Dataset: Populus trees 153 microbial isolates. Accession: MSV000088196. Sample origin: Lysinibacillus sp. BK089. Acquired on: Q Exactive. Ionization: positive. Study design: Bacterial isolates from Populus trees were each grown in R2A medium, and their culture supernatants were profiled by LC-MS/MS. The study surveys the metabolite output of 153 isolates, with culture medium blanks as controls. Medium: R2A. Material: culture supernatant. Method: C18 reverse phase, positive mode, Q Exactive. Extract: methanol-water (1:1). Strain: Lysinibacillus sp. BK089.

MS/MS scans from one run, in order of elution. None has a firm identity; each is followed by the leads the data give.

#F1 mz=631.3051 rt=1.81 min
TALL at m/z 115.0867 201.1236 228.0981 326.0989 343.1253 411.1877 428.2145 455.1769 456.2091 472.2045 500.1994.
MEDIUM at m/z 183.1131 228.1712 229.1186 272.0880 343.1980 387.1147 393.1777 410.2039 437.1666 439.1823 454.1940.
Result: Fragments with one fitting formula: 115.0867 C5H11N2O+.

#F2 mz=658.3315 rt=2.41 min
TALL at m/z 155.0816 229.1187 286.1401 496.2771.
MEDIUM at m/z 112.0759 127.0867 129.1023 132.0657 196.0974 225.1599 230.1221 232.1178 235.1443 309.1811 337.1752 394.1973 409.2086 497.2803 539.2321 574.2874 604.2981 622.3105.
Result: Neutral losses: 2 H2O to 622.3105, C6H10O5 to 496.2771. Fragments with one fitting formula: 155.0816 C7H11N2O2+, 132.0657 C5H10NO3+, 129.1023 C6H13N2O+, 127.0867 C6H11N2O+, 112.0759 C6H10NO+.

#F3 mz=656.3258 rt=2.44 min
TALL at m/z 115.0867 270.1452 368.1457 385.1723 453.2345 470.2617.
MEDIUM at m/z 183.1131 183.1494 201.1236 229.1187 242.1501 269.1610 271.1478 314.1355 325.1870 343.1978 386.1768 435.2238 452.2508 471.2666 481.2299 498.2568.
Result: Fragments with one fitting formula: 115.0867 C5H11N2O+.

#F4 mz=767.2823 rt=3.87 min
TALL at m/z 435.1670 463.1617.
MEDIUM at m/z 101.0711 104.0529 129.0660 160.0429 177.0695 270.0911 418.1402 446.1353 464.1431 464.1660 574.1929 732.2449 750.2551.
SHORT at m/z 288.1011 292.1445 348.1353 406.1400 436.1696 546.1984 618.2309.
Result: Fragments with one fitting formula: 129.0660 C5H9N2O2+, 101.0711 C4H9N2O+.

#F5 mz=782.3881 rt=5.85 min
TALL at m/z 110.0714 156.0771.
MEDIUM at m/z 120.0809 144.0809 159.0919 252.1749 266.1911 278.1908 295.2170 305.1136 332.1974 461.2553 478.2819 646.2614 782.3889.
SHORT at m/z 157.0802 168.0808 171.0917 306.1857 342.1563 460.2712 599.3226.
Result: Fragments with one fitting formula: 159.0919 C10H11N2+, 156.0771 C6H10N3O2+, 144.0809 C10H10N+, 120.0809 C8H10N+, 110.0714 C5H8N3+.

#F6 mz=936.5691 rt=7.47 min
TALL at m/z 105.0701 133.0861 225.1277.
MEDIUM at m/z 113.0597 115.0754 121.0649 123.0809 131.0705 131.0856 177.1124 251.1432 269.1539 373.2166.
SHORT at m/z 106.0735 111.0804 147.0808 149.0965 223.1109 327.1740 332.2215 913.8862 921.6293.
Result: Fragments with one fitting formula: 133.0861 C6H13O3+, 131.0856 C10H11+, 131.0705 C6H11O3+, 121.0649 C8H9O+, 105.0701 C8H9+.

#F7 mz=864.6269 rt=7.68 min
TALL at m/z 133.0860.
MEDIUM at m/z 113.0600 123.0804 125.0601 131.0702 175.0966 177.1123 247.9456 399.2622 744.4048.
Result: Fragment formulas: 177.1123 C8H17O4+, 133.0860 C6H13O3+. Likely formula C42H86O16 ([M+NH4]+, ion C42H90NO16+).
Possible structures for C42H86O16 [M+NH4]+ (probability): CCCCCCCCCCCCOCCOCCOCCOCCOCCOCCOCCOCCOCCOCCOCCOCCOCCOCCOCCO, p=0.45; other, p=0.55
